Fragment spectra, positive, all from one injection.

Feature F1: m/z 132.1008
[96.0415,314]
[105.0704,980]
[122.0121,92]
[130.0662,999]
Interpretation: Ion formula probably C6H14NO2+. Some main peaks are unassigned, so the spectrum may be mixed. Retention 0.9 min.

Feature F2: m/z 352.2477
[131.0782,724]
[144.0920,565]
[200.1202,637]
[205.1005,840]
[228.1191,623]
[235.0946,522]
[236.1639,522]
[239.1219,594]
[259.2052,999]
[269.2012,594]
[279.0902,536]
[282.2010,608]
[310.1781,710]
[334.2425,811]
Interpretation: Ion formula probably C20H34NO4+. Some main peaks are unassigned, so the spectrum may be mixed. Retention 4.0 min.

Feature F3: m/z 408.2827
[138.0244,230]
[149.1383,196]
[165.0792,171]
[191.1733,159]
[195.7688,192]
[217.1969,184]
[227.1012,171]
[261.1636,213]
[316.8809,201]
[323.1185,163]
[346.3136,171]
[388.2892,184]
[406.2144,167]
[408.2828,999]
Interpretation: Ion formula probably C20H39N3NaO4+. Another ion of the same compound would help confirm this. Some main peaks are unassigned, so the spectrum may be mixed. Retention 5.7 min.

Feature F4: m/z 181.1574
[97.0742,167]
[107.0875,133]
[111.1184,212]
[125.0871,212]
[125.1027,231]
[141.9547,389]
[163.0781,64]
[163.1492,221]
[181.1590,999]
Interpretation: Ion formula probably C12H21O+. This scan alone may not settle the call. Retention 6.0 min.

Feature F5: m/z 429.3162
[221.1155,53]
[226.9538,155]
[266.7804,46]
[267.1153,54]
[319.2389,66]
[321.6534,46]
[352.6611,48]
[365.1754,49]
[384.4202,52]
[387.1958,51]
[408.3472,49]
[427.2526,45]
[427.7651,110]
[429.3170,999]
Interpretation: Ion formula probably C22H46NaO6+. Another ion of the same compound would help confirm this. Retention 6.9 min.

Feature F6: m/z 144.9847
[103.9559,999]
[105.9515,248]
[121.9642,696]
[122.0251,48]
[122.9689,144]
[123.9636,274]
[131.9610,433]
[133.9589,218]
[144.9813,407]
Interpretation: Reads as inorganic or metal-containing ion. Estimated probability 0.80. Retention 8.3 min.

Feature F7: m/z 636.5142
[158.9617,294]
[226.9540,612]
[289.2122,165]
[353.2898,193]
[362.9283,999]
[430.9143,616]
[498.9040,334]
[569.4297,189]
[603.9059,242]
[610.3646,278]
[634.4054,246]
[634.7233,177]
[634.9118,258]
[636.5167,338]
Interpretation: Reads as inorganic or metal-containing ion. Estimated probability 0.65. Retention 8.6 min.

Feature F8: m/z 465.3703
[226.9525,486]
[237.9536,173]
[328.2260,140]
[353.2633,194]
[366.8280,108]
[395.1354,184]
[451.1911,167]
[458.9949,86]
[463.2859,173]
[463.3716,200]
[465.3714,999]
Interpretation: Ion formula probably C30H50NaO2+. Some main peaks are unassigned, so the spectrum may be mixed. Retention 9.0 min.

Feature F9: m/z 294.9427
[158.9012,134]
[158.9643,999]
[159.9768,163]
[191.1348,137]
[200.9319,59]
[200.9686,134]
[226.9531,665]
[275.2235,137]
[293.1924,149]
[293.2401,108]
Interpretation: Reads as inorganic or metal-containing ion. Estimated probability 0.65. Retention 9.7 min.

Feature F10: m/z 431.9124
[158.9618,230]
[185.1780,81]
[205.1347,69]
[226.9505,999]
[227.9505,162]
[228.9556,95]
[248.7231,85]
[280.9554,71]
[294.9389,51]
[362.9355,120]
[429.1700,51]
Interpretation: Reads as inorganic or metal-containing ion. Estimated probability 0.80. Retention 9.7 min.

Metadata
Species: Homo sapiens
Instrument: maXis
Preparation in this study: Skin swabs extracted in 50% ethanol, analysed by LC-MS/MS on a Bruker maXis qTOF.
Material: facial skin swab
Time: day 10
Project: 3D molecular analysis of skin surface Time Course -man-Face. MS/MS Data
